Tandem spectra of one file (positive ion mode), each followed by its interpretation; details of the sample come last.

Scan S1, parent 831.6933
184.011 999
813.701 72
Ion formula probably C47H96N2O7P+. A better scan would help confirm this. Eluted at 22.5 min.

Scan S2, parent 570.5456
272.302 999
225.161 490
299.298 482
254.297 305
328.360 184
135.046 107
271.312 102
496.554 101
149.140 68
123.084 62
Ion formula probably C35H72NO4+. A better scan would help confirm this. Some main peaks are unassigned, so the spectrum may be mixed. Eluted at 22.6 min.

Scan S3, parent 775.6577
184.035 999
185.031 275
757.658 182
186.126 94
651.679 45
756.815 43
Ion formula probably C44H90N2O6P+. The selected precursor is its M+2 isotope peak. Eluted at 22.7 min.

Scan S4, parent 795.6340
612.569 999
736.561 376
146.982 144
C44H89N2NaO6P+; most likely C44H89N2O6P as [M+Na]+. No structure assigned. Class: Sphingolipids. (p = 0.78). Eluted at 22.7 min.
Peak assignments: m/z 736.561 C41H80NNaO6P+ (loss of C3H9N); m/z 146.982 C2H5NaO4P+

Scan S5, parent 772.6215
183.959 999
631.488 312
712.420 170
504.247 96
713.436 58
Ion formula probably C44H87NO7P+. A better scan would help confirm this. Some main peaks are unassigned, so the spectrum may be mixed. Eluted at 22.7 min.

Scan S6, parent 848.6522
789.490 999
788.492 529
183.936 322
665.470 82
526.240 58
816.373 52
Ion formula probably C50H91NO7P+. A better scan would help confirm this. Some main peaks are unassigned, so the spectrum may be mixed. Eluted at 22.8 min.

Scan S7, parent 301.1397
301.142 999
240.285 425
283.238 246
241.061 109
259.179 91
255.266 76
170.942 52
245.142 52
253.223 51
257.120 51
Ion formula probably C16H22NaO4+. A better scan would help confirm this. Eluted at 22.8 min.

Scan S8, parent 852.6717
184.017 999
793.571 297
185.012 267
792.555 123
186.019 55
Ion formula probably C50H93NO7P+. The selected precursor is its M+2 isotope peak. Eluted at 22.9 min.

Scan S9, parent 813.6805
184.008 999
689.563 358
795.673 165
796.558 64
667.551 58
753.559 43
Ion formula C47H94N2O6P+; adduct and structure open. A better scan would help confirm this. Eluted at 22.9 min.

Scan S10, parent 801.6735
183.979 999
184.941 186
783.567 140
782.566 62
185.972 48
Tentatively the lipid SM 41:2;O2 (C46H91N2O6P, [M+H]+). The selected precursor is its M+2 isotope peak. (p = 0.54). Eluted at 22.9 min.

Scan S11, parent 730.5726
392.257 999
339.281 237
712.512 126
Ion formula C41H81NO7P+; adduct and structure open. A better scan would help confirm this. Eluted at 22.9 min.

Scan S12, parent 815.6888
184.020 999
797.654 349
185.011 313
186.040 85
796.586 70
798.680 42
Ion formula probably C47H94N2O6P+. The selected precursor is its M+2 isotope peak. Eluted at 23.0 min.

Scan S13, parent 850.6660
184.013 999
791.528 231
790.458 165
Likely the lipid PC 42:3 (C50H94NO8P, [M+H-H2O]+). A better scan would help confirm this. (p = 0.72). Eluted at 23.0 min.

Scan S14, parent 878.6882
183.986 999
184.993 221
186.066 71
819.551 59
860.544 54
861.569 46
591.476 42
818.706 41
Ion formula probably C52H95NO7P+. The selected precursor is its M+2 isotope peak. Eluted at 23.0 min.

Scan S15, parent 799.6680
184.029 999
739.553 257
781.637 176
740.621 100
Tentatively the lipid SM 41:2;O2 (C46H91N2O6P, [M+H]+). A better scan would help confirm this. (p = 0.62). Eluted at 23.1 min.
Peak assignments: m/z 184.029 C8H9O3P+•

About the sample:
Organism or sample type: Homo sapiens
MS platform: LTQ Velos ETD
Sample: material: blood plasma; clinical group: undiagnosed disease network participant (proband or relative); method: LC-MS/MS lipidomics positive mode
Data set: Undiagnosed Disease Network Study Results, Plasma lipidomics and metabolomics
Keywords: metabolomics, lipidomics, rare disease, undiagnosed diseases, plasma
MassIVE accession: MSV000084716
